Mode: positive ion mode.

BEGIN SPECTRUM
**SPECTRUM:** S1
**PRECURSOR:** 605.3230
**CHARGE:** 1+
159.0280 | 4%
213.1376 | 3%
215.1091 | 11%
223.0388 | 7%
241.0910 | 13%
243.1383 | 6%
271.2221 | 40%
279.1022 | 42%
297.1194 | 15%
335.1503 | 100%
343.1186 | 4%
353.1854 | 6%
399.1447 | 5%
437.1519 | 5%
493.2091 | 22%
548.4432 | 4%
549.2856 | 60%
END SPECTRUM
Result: Ion formula C33H51O6P2+; adduct and structure open. This scan alone may not settle the call. Observed at 3089 s.

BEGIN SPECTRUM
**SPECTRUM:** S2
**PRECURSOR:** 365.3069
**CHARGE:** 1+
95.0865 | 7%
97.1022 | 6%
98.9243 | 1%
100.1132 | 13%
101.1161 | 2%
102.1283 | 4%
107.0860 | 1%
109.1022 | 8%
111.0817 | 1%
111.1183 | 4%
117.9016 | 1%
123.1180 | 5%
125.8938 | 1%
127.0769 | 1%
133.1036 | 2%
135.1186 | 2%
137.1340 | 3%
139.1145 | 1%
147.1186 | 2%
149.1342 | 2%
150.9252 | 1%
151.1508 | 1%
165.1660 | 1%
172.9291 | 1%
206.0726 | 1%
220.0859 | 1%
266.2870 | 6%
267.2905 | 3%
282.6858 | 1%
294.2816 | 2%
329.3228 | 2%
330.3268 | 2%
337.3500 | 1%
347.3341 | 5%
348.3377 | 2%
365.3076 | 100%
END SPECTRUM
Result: Tentative composition C23H41O3+. Confidence 0.67. Observed at 3090 s.
Assigned peaks: 365.3076 C23H41O3+ precursor; 165.1660 C12H21+; 151.1508 C11H19+; 149.1342 C11H17+; 147.1186 C11H15+; 139.1145 C9H15O+; 137.1340 C10H17+; 135.1186 C10H15+; 133.1036 C10H13+; 127.0769 C7H11O2+; 123.1180 C9H15+; 111.1183 C8H15+; 111.0817 C7H11O+; 109.1022 C8H13+; 107.0860 C8H11+; 97.1022 C7H13+; 95.0865 C7H11+

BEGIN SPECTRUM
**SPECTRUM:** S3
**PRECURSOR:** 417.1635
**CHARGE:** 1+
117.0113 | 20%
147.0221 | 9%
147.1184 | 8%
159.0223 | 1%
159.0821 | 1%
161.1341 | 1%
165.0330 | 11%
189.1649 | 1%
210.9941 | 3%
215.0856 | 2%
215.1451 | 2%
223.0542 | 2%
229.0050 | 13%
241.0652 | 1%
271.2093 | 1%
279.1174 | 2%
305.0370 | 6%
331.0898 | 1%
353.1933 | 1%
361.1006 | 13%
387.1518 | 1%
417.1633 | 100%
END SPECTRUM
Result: Tentatively CC(C)(C)c1ccc(OP2OCC3(COP(O)OC3)CO2)c(C(C)(C)C)c1 or a related isomer (C19H30O6P2, [M+H]+). Confidence 0.52. Observed at 3107 s.
Possible structures for C19H30O6P2 [M+H]+ (probability): CC(C)(C)c1ccc(OP2OCC3(COP(O)OC3)CO2)c(C(C)(C)C)c1 35%; CC(C)(C)c1cccc(C(C)(C)C)c1OP1OCC2(COP(O)OC2)CO1 (in silico) 3%; something else 62%
Assigned peaks: 417.1633 C19H31O6P2+ precursor; 387.1518 C18H29O5P2+; 361.1006 C15H23O6P2+; 331.0898 C14H21O5P2+; 305.0370 C11H15O6P2+; 215.1451 C15H19O+; 210.9941 C5H9O5P2+; 189.1649 C14H21+; 161.1341 C12H17+; 159.0821 C11H11O+; 159.0223 C6H8O3P+; 147.1184 C11H15+; 147.0221 C5H8O3P+

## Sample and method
Sample origin: Mus musculus
MS platform: LTQ Orbitrap Velos
Preparation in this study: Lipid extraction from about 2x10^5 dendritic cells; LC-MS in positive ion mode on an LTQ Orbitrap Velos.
Material: dendritic cells
Method: lipidomics, positive mode, LTQ Orbitrap Velos
Time: 12 h
Treatment: West Nile virus wild type (WNV-NY)
Title: Mouse dendritic cell lipidome response to wild-type West Nile virus (WNV-NY)
Accession: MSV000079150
